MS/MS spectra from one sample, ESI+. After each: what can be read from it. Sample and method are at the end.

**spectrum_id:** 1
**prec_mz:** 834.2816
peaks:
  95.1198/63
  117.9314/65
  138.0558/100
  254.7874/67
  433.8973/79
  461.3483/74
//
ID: Tentative composition C31H54N3O19P2+. This ion alone may not settle the call. Collision energy 35.

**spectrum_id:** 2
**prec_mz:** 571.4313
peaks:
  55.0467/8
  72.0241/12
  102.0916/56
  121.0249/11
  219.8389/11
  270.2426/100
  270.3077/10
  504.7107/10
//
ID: Small ions: 102.0916 C5H12NO+. Formula candidates: C31H59N2O7+ 0.27. Collision energy 35.

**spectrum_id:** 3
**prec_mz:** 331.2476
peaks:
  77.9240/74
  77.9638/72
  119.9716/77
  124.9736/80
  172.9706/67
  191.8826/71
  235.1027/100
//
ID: Composition C18H35O5+; not identified further. This ion alone may not settle the call. Much of the strong signal is not assigned to this ion. Collision energy 35.

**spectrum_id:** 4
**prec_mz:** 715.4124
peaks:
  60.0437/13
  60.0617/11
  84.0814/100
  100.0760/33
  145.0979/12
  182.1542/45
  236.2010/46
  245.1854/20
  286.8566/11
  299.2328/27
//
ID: Small ions: 100.0760 C5H10NO+, 84.0814 C5H10N+. Possible markers: 84.0814 (lysine or pipecolate immonium). Collision energy 35.

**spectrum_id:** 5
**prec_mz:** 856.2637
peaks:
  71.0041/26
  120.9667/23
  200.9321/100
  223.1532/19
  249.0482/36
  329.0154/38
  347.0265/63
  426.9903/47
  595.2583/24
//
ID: Tentative composition C31H53N3NaO19P2+. Confidence 0.80. Collision energy 35.

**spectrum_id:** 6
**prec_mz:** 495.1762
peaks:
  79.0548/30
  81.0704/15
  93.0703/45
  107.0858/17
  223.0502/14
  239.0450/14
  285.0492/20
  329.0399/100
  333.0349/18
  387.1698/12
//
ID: Small ions: 107.0858 C8H11+, 93.0703 C7H9+, 81.0704 C6H9+, 79.0548 C6H7+. Collision energy 35.

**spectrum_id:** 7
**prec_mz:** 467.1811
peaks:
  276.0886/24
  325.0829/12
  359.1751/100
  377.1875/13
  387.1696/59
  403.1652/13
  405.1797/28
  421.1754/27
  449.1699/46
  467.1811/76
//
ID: Tentative composition C25H27N2O7+. Confidence 0.59. Collision energy 35.
Fragment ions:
  325.0829 = C17H13N2O5+ (C8H14O2 lost)
  359.1751 = C23H23N2O2+ (C2H4O5 lost)
  377.1875 = C23H25N2O3+ (C2H2O4 lost)
  403.1652 = C24H23N2O4+ (CH2O2 + H2O lost)
  421.1754 = C24H25N2O5+ (CH2O2 lost)
  467.1811 = C25H27N2O7+ precursor

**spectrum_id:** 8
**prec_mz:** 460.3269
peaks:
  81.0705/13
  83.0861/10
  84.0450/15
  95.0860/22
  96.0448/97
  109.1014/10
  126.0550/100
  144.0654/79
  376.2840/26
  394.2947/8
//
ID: Tentative composition C24H46NO7+. Confidence 0.57. Collision energy 35.
Fragment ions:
  81.0705 = C6H9+
  83.0861 = C6H11+
  84.0450 = C4H6NO+
  95.0860 = C7H11+
  96.0448 = C5H6NO+
  109.1014 = C8H13+
  126.0550 = C6H8NO2+
  144.0654 = C6H10NO3+
  376.2840 = C23H38NO3+ (CH8O4 lost)
  394.2947 = C23H40NO4+ (CH6O3 lost)
